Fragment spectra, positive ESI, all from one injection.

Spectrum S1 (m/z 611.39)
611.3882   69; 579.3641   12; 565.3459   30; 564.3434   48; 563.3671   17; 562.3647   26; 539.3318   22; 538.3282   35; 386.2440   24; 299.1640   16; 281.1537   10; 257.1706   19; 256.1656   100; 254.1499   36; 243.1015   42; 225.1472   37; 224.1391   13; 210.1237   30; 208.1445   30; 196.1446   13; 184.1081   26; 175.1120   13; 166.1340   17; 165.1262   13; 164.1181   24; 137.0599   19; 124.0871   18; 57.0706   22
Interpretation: By mass alone: 166.1340 C9H16N3+, 164.1181 C9H14N3+, 124.0871 C6H10N3+, 57.0706 C4H9+. No confident formula. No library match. Retention time: 4.9 min.

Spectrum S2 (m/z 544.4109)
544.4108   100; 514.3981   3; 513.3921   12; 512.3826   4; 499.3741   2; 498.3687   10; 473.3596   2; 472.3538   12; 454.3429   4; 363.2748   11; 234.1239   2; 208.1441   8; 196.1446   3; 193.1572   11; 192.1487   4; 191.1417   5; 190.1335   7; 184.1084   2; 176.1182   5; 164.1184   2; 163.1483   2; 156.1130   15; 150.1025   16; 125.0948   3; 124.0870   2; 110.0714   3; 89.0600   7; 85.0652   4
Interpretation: By mass alone: 164.1184 C9H14N3+, 163.1483 C12H19+, 156.1130 C7H14N3O+, 150.1025 C8H12N3+, 124.0870 C6H10N3+, 110.0714 C5H8N3+, 89.0600 C4H9O2+, 85.0652 C5H9O+. No confident formula. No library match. Retention time: 4.9 min.

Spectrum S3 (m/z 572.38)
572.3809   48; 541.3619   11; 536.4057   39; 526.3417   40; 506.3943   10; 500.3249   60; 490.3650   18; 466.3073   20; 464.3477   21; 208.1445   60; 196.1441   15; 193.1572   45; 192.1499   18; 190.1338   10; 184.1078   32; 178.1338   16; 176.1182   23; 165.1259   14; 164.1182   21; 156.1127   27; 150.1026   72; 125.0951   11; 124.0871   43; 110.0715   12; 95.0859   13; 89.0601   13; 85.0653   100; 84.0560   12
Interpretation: By mass alone: 164.1182 C9H14N3+, 156.1127 C7H14N3O+, 150.1026 C8H12N3+, 124.0871 C6H10N3+, 110.0715 C5H8N3+, 95.0859 C7H11+, 89.0601 C4H9O2+, 85.0653 C5H9O+. No confident formula. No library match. Retention time: 4.9 min.

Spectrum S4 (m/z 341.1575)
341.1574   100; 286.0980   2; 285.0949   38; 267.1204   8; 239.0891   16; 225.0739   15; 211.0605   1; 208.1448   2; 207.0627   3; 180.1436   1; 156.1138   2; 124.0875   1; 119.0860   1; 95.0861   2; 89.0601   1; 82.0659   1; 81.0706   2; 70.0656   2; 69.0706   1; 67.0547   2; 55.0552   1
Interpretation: By mass alone: 70.0656 C4H8N+, 67.0547 C5H7+. No confident formula. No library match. Retention time: 4.9 min.

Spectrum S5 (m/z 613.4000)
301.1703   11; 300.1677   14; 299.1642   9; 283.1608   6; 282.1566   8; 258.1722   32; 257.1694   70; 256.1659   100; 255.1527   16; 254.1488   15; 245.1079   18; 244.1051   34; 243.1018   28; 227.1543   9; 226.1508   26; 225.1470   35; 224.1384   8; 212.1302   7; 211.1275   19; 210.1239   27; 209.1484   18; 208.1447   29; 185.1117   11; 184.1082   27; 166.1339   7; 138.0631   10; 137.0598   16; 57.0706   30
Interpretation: By mass alone: 166.1339 C9H16N3+, 57.0706 C4H9+. No confident formula. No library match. Retention time: 4.9 min.

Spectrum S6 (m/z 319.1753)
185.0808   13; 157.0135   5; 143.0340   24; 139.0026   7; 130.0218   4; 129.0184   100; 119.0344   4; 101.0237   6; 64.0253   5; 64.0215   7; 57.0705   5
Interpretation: By mass alone: 101.0237 C4H5O3+, 57.0705 C4H9+. No confident formula. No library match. Retention time: 4.9 min.

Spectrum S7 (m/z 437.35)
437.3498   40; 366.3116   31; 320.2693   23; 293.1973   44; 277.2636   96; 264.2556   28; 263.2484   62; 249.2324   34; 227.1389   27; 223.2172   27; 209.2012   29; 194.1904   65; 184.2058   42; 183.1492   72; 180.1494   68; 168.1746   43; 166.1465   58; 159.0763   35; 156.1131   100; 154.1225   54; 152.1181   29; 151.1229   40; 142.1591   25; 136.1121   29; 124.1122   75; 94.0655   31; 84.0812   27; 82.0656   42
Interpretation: By mass alone: 168.1746 C11H22N+, 159.0763 C6H11N2O3+, 156.1131 C7H14N3O+, 152.1181 C8H14N3+, 151.1229 C9H15N2+, 142.1591 C9H20N+, 136.1121 C9H14N+, 124.1122 C8H14N+, 94.0655 C6H8N+, 84.0812 C5H10N+, 82.0656 C5H8N+. No confident formula. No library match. Retention time: 4.9 min.

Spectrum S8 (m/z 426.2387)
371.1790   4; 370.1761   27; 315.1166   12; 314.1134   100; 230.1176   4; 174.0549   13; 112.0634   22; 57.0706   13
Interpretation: By mass alone: 57.0706 C4H9+. No confident formula. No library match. Retention time: 4.9 min.

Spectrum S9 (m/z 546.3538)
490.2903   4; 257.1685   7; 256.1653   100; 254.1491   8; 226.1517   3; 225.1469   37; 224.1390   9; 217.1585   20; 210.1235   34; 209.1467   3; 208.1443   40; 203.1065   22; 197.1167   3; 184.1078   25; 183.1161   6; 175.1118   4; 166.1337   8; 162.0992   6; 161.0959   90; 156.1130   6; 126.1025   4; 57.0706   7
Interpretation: By mass alone: 166.1337 C9H16N3+, 156.1130 C7H14N3O+, 57.0706 C4H9+. No confident formula. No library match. Retention time: 4.9 min.

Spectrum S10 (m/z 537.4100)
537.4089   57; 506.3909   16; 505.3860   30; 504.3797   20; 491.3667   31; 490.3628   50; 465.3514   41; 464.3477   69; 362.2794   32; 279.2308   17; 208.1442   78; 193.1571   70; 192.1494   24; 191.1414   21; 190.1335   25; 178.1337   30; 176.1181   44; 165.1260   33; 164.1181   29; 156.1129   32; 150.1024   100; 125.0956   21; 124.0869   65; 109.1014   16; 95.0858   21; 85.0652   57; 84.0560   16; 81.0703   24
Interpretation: By mass alone: 164.1181 C9H14N3+, 156.1129 C7H14N3O+, 150.1024 C8H12N3+, 124.0869 C6H10N3+, 109.1014 C8H13+, 95.0858 C7H11+, 85.0652 C5H9O+, 81.0703 C6H9+. No confident formula. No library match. Retention time: 4.9 min.

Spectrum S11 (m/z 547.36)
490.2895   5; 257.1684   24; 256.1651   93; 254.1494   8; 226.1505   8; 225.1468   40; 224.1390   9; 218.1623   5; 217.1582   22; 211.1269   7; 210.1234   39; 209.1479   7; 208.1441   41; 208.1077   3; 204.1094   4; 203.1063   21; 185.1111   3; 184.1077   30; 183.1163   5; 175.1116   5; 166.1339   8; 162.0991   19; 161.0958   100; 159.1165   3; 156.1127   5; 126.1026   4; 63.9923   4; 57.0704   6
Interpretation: By mass alone: 166.1339 C9H16N3+, 156.1127 C7H14N3O+, 57.0704 C4H9+. No confident formula. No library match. Retention time: 4.9 min.

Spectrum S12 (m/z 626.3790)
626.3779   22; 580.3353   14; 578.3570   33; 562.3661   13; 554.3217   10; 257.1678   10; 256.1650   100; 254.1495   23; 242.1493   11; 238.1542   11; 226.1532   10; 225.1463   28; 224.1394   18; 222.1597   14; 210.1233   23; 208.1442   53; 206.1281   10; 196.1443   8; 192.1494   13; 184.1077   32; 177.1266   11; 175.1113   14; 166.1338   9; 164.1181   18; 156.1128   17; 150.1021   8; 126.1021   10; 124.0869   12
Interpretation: By mass alone: 166.1338 C9H16N3+, 164.1181 C9H14N3+, 156.1128 C7H14N3O+, 150.1021 C8H12N3+, 126.1021 C6H12N3+, 124.0869 C6H10N3+. No confident formula. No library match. Retention time: 4.9 min.

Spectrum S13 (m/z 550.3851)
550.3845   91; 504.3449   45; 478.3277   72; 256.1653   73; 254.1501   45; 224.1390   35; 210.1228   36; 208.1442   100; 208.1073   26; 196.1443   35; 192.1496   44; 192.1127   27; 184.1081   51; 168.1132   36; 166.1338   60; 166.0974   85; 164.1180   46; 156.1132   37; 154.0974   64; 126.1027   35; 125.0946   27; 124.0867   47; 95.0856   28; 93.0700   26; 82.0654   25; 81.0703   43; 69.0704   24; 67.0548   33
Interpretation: By mass alone: 168.1132 C8H14N3O+, 166.1338 C9H16N3+, 166.0974 C8H12N3O+, 164.1180 C9H14N3+, 156.1132 C7H14N3O+, 154.0974 C7H12N3O+, 126.1027 C6H12N3+, 124.0867 C6H10N3+, 95.0856 C7H11+, 93.0700 C7H9+, 82.0654 C5H8N+, 81.0703 C6H9+, 69.0704 C5H9+, 67.0548 C5H7+. No confident formula. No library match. Retention time: 5.0 min.

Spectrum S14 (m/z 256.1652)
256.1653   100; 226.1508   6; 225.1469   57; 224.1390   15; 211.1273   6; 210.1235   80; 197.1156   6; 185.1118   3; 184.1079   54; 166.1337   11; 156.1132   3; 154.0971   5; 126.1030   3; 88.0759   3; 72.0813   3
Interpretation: By mass alone: 166.1337 C9H16N3+, 154.0971 C7H12N3O+. No confident formula. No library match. Retention time: 5.0 min.

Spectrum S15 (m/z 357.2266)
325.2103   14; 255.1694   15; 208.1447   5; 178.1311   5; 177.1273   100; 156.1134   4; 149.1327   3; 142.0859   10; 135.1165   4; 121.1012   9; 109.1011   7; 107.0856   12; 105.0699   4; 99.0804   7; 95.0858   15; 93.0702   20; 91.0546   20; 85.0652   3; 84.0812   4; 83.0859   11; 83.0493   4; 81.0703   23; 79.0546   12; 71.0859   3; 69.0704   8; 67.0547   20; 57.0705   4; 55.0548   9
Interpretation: By mass alone: 121.1012 C9H13+, 109.1011 C8H13+, 107.0856 C8H11+, 95.0858 C7H11+, 93.0702 C7H9+, 91.0546 C7H7+, 83.0859 C6H11+, 81.0703 C6H9+, 79.0546 C6H7+, 69.0704 C5H9+, 67.0547 C5H7+, 55.0548 C4H7+. No confident formula. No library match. Retention time: 5.0 min.

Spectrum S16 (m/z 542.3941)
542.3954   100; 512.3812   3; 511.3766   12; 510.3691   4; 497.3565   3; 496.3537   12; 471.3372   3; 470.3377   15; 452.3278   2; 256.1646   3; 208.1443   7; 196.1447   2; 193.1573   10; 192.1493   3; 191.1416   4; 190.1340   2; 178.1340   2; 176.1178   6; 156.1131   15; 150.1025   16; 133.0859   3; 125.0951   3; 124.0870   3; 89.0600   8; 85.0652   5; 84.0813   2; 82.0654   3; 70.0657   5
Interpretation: By mass alone: 156.1131 C7H14N3O+, 150.1025 C8H12N3+, 124.0870 C6H10N3+, 89.0600 C4H9O2+, 85.0652 C5H9O+, 84.0813 C5H10N+, 82.0654 C5H8N+, 70.0657 C4H8N+. No confident formula. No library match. Retention time: 5.0 min.

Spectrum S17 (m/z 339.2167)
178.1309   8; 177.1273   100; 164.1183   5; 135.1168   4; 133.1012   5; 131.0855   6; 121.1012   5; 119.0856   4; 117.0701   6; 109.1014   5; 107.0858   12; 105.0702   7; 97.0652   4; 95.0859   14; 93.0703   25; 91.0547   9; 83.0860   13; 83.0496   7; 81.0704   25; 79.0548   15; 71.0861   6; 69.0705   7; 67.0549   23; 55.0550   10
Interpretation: By mass alone: 131.0855 C10H11+, 117.0701 C9H9+, 107.0858 C8H11+, 105.0702 C8H9+, 95.0859 C7H11+, 93.0703 C7H9+, 91.0547 C7H7+, 83.0860 C6H11+, 83.0496 C5H7O+, 81.0704 C6H9+, 79.0548 C6H7+, 71.0861 C5H11+, 69.0705 C5H9+, 67.0549 C5H7+, 55.0550 C4H7+. No confident formula. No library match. Retention time: 5.0 min.

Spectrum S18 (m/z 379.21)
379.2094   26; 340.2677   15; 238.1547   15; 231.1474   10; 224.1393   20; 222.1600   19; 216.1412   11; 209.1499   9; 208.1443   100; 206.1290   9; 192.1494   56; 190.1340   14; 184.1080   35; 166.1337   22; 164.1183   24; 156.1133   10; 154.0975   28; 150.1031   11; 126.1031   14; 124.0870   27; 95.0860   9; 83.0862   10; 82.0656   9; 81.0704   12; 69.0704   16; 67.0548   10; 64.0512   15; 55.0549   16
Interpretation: By mass alone: 166.1337 C9H16N3+, 164.1183 C9H14N3+, 156.1133 C7H14N3O+, 154.0975 C7H12N3O+, 124.0870 C6H10N3+, 95.0860 C7H11+, 83.0862 C6H11+, 82.0656 C5H8N+, 81.0704 C6H9+, 69.0704 C5H9+, 67.0548 C5H7+, 55.0549 C4H7+. No confident formula. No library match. Retention time: 5.0 min.

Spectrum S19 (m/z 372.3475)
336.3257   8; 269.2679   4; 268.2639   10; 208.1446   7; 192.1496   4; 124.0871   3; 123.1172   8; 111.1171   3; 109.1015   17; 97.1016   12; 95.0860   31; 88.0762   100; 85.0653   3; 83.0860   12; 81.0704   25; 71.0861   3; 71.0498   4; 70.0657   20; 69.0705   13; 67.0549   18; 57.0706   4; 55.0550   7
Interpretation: By mass alone: 123.1172 C9H15+, 109.1015 C8H13+, 97.1016 C7H13+, 95.0860 C7H11+, 88.0762 C4H10NO+, 83.0860 C6H11+, 81.0704 C6H9+, 70.0657 C4H8N+, 69.0705 C5H9+, 67.0549 C5H7+, 55.0550 C4H7+. No confident formula. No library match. Retention time: 5.0 min.

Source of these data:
Sample origin: Euphorbiaceae
Mass spectrometer: Q-Exactive Plus
Preparation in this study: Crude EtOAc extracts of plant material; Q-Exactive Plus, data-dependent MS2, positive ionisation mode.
Setting: New Caledonia
Method: Q-Exactive Plus, ddMS2, positive mode
Extract: ethyl acetate
Material: plant crude extract
Project: New Caledonian Euphorbiaceae part1
